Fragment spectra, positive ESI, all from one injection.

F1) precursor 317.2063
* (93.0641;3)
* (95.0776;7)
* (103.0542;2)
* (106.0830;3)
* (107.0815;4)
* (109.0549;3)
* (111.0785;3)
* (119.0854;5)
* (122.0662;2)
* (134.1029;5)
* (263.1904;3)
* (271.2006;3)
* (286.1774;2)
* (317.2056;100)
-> Precursor loses CH2O2 to 271.2006. By mass alone: 119.0854 C9H11+, 103.0542 C8H7+. Observed at 21.6 min.

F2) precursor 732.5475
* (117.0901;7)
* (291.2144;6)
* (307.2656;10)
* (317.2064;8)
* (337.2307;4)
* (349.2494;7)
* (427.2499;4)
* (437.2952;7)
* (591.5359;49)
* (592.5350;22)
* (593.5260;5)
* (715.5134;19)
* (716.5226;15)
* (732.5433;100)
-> Ion formula probably C40H79NO8P+. Observed at 21.6 min.
Peak assignments: m/z 117.0901 C6H13O2+ | m/z 291.2144 C15H31O5+ | m/z 317.2064 C20H29O3+ | m/z 591.5359 C38H71O4+ (loss of C2H8NO4P) | m/z 592.5350 C34H75NO4P+ (loss of C6H4O4) | m/z 593.5260 C34H74O5P+ (loss of C6H5NO3) | m/z 716.5226 C39H75NO8P+ (loss of CH4) | m/z 732.5433 C40H79NO8P+ precursor

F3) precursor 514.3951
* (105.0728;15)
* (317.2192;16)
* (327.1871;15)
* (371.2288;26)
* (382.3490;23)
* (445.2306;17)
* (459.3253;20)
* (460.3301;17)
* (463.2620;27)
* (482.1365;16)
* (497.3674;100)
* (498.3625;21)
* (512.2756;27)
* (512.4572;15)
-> Precursor loses NH3 to 497.3674, C5H8O4 to 382.3490. Candidate ion formulas, none certain: C31H52N3O3+ 0.29. Observed at 21.7 min.

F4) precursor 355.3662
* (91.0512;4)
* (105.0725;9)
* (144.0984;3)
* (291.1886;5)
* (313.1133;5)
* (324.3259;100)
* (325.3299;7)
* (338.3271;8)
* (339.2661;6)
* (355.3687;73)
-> Candidate ion formulas, none certain: C22H47N2O+ 0.12. Observed at 21.7 min.

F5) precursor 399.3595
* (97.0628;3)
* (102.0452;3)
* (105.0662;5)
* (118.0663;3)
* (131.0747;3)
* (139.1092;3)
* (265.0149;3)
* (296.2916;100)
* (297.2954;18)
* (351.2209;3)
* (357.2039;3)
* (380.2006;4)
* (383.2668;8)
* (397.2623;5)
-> Ion C23H47N2O3+, likely [M+H]+ of C23H46N2O3; structure open. Observed at 21.7 min.
Chance of each structure for C23H46N2O3 [M+H]+: pendecamaine, CCCCCCCCCCCCCCCC(=O)NCCC[N+](C)(C)CC(=O)[O-] 0.47 | something else 0.53
Peak assignments: m/z 105.0662 C3H9N2O2+ | m/z 296.2916 C19H38NO+ (loss of C4H9NO2)

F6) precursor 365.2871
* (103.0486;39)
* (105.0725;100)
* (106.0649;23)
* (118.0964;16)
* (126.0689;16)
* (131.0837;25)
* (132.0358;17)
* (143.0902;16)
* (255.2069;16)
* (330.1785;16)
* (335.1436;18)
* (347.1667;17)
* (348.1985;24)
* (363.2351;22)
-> By mass alone: 118.0964 C4H12N3O+. Observed at 21.8 min.

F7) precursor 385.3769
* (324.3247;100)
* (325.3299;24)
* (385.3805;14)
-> [M+H]+ of C23H48N2O2; a weak lead is N,N-dimethyl-3-(octadecanoylamino)propan-1-amine oxide, CCCCCCCCCCCCCCCCCC(=O)NCCC[N+](C)(C)[O-] or something close to it. Likely class: Fatty Acyls. Observed at 21.8 min.
Chance of each structure for C23H48N2O2 [M+H]+: N,N-dimethyl-3-(octadecanoylamino)propan-1-amine oxide, CCCCCCCCCCCCCCCCCC(=O)NCCC[N+](C)(C)[O-] 0.59 | CC(C)CCCCCCCCCCCCCCC(=O)NCCC[N+](C)(C)[O-] 0.05 | something else 0.36
Peak assignments: m/z 324.3247 C21H42NO+ (loss of C2H7NO) | m/z 385.3805 C23H49N2O2+ precursor

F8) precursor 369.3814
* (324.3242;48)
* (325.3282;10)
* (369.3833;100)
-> Likely Stearamidopropyl dimethylamine, CCCCCCCCCCCCCCCCCC(=O)NCCCN(C)C or a close isomer (C23H48N2O, [M+H]+). Likely class: Fatty Acyls. Observed at 21.9 min.
Chance of each structure for C23H48N2O [M+H]+: Stearamidopropyl dimethylamine, CCCCCCCCCCCCCCCCCC(=O)NCCCN(C)C 0.80 | something else 0.20
Peak assignments: m/z 324.3242 C21H42NO+ (loss of C2H7N) | m/z 369.3833 C23H49N2O+ precursor

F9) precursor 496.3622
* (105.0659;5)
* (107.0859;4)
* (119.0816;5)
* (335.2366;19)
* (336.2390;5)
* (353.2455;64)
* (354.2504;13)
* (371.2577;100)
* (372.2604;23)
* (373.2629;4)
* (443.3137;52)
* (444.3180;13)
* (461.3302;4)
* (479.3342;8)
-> Ion C28H50NO6+, likely [M+NH4]+ of C28H46O6; structure open. Some main peaks are unassigned, so the spectrum may be mixed. Observed at 21.9 min.

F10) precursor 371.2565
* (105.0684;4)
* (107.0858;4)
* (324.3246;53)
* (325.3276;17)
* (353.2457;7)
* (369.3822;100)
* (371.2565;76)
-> Ion formula probably C24H35O3+. This spectrum alone may not be enough to confirm it. Some main peaks are unassigned, so the spectrum may be mixed. Observed at 22.0 min.

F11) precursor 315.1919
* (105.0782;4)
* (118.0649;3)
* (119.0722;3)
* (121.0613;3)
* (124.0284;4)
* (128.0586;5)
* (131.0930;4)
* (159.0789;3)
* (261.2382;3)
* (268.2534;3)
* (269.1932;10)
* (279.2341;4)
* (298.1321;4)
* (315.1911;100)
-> Ion formula probably C20H27O3+. A better scan would help confirm this. Observed at 22.0 min.

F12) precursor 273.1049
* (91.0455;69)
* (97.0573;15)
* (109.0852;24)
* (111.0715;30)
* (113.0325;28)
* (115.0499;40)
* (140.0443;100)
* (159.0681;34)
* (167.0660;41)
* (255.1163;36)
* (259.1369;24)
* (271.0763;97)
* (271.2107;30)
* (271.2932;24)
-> Ion formula probably C18H13N2O+. A better scan would help confirm this. Observed at 22.0 min.

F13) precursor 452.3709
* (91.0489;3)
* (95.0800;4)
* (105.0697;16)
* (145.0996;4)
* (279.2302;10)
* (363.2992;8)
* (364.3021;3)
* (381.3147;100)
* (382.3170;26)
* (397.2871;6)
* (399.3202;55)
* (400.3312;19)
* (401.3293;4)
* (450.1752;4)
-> Ion formula probably C27H50NO4+. Observed at 22.1 min.
Chance of each structure for C27H46O4 [M+NH4]+: 7alpha,12alpha,24-trihydroxy-5beta-cholestan-3-one, CC(C)C(O)CCC(C)C1CCC2C3C(O)CC4CC(=O)CCC4(C)C3CC(O)C12C 0.04 | 5alpha-Cholest-25-ene-3alpha,7alpha,12alpha,26-tetrol, CC(=CO)CCCC(C)C1CCC2C3C(O)CC4CC(O)CCC4(C)C3CC(O)C12C 0.04 | 3alpha,12alpha,25-Trihydroxy-5beta-cholestan-7-one, CC(CCCC(C)(C)O)C1CCC2C3C(=O)CC4CC(O)CCC4(C)C3CC(O)C12C 0.03 | something else 0.89
Peak assignments: m/z 105.0697 C8H9+ | m/z 279.2302 C18H31O2+ (loss of C9H19NO2) | m/z 363.2992 C27H39+ (loss of H11NO4) | m/z 381.3147 C27H41O+ (loss of H9NO3) | m/z 399.3202 C27H43O2+ (loss of 2 H2O + NH3)

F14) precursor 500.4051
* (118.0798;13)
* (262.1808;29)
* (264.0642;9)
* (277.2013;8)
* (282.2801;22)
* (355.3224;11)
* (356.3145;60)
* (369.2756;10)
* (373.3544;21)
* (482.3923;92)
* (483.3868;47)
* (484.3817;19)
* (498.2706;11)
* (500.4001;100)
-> Precursor loses H2O to 482.3923. Observed at 22.2 min.

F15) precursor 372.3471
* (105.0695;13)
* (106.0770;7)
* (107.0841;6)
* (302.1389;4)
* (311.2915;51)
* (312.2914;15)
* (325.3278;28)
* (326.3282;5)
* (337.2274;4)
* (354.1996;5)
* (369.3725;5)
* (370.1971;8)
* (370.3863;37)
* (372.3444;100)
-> Ion formula probably C22H46NO3+. Observed at 22.4 min.
Chance of each structure for C22H45NO3 [M+H]+: 2-(2-aminoethoxy)ethyl octadecanoate, CCCCCCCCCCCCCCCCCC(=O)OCCOCCN 0.14 | 2-(2-hydroxyethylamino)ethyl octadecanoate, CCCCCCCCCCCCCCCCCC(=O)OCCNCCO 0.05 | something else 0.81
Peak assignments: m/z 105.0695 C8H9+ | m/z 107.0841 C8H11+ | m/z 311.2915 C20H39O2+ (loss of C2H7NO) | m/z 312.2914 C19H38NO2+ (loss of C3H8O) | m/z 372.3444 C22H46NO3+ precursor

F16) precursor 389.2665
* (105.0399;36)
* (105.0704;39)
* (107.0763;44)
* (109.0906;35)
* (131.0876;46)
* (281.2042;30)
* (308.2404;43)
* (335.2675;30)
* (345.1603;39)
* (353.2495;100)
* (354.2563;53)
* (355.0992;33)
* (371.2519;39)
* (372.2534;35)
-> Ion formula probably C24H37O4+. Some main peaks are unassigned, so the spectrum may be mixed. Observed at 22.5 min.

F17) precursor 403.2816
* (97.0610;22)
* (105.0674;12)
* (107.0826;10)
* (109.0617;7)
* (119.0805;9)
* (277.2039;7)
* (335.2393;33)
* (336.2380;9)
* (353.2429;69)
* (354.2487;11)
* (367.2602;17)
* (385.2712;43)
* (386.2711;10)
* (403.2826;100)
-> Precursor loses H2O to 385.2712, 2 H2O to 367.2602. Candidate ion formulas, none certain: C20H39N2O6+ 0.25. Observed at 22.6 min.

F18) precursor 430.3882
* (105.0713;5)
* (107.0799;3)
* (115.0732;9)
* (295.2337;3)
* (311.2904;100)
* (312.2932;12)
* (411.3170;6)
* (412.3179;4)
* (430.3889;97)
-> Ion formula probably C25H52NO4+. Observed at 22.6 min.
Peak assignments: m/z 115.0732 C6H11O2+ | m/z 311.2904 C20H39O2+ (loss of C5H13NO2) | m/z 430.3889 C25H52NO4+ precursor

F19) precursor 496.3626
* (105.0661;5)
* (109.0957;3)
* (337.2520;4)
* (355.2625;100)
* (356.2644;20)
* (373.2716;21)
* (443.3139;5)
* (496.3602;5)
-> The ion is C28H50NO6+. Some main peaks are unassigned, so the spectrum may be mixed. Observed at 22.7 min.

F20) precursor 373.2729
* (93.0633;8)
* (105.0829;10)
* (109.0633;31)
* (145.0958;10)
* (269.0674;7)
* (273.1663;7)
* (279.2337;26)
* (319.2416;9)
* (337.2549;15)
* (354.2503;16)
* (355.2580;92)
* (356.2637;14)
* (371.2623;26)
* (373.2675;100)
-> Ion formula probably C24H37O3+. Observed at 22.8 min.
Peak assignments: m/z 109.0633 C7H9O+ | m/z 279.2337 C18H31O2+ (loss of C6H6O) | m/z 319.2416 C24H31+ (loss of 3 H2O) | m/z 355.2580 C24H35O2+ (loss of H2O)

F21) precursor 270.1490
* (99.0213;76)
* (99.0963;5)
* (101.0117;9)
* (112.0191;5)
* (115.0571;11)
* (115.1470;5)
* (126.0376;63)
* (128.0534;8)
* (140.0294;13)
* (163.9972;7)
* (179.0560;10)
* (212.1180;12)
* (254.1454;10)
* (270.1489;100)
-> By mass alone: 115.1470 C8H19+. Candidate ion formulas, none certain: C9H24N3O4S+ 0.18. Observed at 22.8 min.

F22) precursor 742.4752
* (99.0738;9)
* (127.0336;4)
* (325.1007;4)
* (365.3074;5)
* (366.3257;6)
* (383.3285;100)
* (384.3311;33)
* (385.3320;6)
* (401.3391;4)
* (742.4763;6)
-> Ion C39H68NO12+, likely [M+NH4]+ of C39H64O12; structure open. Likely class: Steroids and steroid derivatives. Observed at 23.0 min.
Chance of each structure for C39H64O12 [M+NH4]+: 1-Hydroxyvitamin D3 cellobioside, C=C1C(=CC=C2CCCC3(C)C2CCC3C(C)CCCC(C)C)CC(OC2OC(CO)C(OC3OC(CO)C(O)C(O)C3O)C(O)C2O)CC1O 0.24 | something else 0.76
Peak assignments: m/z 383.3285 C27H43O+ | m/z 742.4763 C39H68NO12+ precursor

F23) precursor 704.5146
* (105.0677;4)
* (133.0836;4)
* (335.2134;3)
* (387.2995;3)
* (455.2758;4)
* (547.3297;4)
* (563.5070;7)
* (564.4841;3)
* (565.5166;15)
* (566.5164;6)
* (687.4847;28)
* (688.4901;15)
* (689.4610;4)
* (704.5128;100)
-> Precursor loses NH3 to 687.4847. Candidate ion formulas, none certain: C40H70N3O7+ 0.23; C38H75NO8P+ 0.09; C38H71N3NaO7+ 0.08. Observed at 23.1 min.

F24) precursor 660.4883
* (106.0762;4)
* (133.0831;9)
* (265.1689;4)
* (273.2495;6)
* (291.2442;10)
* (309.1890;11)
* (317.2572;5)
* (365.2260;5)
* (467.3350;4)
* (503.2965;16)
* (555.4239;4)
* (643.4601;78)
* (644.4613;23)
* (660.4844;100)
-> [M+NH4]+ of C32H66O12; a weak lead is CCCCCCCCCCOCCOCCOCCOCCOCCOCCOCCOCCOCCOCCOCCO or something close to it. A better scan would help confirm this. Observed at 23.2 min.
Chance of each structure for C32H66O12 [M+NH4]+: CCCCCCCCCCOCCOCCOCCOCCOCCOCCOCCOCCOCCOCCOCCO 0.53 | something else 0.47
Peak assignments: m/z 309.1890 C14H29O7+ | m/z 643.4601 C32H67O12+ (loss of NH3) | m/z 660.4844 C32H70NO12+ precursor

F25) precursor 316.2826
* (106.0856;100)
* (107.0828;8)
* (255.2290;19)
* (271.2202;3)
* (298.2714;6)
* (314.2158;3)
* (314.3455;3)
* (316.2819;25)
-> Ion formula probably C18H38NO3+. A better scan would help confirm this. Observed at 23.3 min.
Peak assignments: m/z 106.0856 C4H12NO2+ | m/z 255.2290 C16H31O2+ (loss of C2H7NO) | m/z 298.2714 C18H36NO2+ (loss of H2O) | m/z 316.2819 C18H38NO3+ precursor

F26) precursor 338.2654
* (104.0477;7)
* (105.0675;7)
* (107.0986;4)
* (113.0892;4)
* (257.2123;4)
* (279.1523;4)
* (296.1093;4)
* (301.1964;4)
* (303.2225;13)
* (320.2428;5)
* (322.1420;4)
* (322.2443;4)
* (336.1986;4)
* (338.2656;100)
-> The ion is C18H37NNaO3+. This ion alone may not settle the call. Observed at 23.4 min.

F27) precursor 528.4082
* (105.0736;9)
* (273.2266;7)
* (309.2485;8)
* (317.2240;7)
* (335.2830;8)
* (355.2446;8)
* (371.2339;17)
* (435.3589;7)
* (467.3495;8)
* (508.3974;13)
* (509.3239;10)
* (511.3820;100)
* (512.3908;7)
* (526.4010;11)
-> Ion C26H58NO9+, likely [M+NH4]+ of C26H54O9; structure open. A better scan would help confirm this. Observed at 23.5 min.
Chance of each structure for C26H54O9 [M+NH4]+: CCCCCCCCCCOCCOCCOCCOCCOCCOCCOCCOCCO 0.35 | CC(C)CCCCCCCOCCOCCOCCOCCOCCOCCOCCOCCO 0.03 | CCCCCC(CCC)COCCOCCOCCOCCOCCOCCOCCOCCO 0.03 | something else 0.59
Peak assignments: m/z 511.3820 C26H55O9+ (loss of NH3)

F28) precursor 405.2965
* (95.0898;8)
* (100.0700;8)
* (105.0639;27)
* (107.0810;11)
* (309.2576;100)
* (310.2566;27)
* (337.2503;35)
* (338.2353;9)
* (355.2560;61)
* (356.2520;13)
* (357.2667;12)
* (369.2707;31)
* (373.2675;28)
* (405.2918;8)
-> Ion formula probably C25H41O4+. This spectrum alone may not be enough to confirm it. Some main peaks are unassigned, so the spectrum may be mixed. Observed at 23.6 min.

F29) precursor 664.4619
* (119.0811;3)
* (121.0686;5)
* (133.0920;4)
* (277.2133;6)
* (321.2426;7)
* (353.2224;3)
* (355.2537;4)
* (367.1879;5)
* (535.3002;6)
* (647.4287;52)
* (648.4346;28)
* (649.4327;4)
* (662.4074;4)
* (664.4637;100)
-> The ion is C34H66NO11+. A better scan would help confirm this. Observed at 23.6 min.
Peak assignments: m/z 277.2133 C18H29O2+ | m/z 321.2426 C20H33O3+ | m/z 353.2224 C27H29+ | m/z 647.4287 C34H63O11+ (loss of NH3) | m/z 648.4346 C33H62NO11+ (loss of CH4) | m/z 664.4637 C34H66NO11+ precursor

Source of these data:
Source: Bacteria (unidentified marine isolate)
Acquired on: micrOTOF-Q II
Extract: ethyl acetate
Medium: A1 liquid medium
Method: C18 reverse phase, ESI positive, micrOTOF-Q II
Material: bacterial culture extract
Insecticidal activity class: C
Dataset: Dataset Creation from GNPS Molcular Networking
Tags: Marine, Bacteria
Accession: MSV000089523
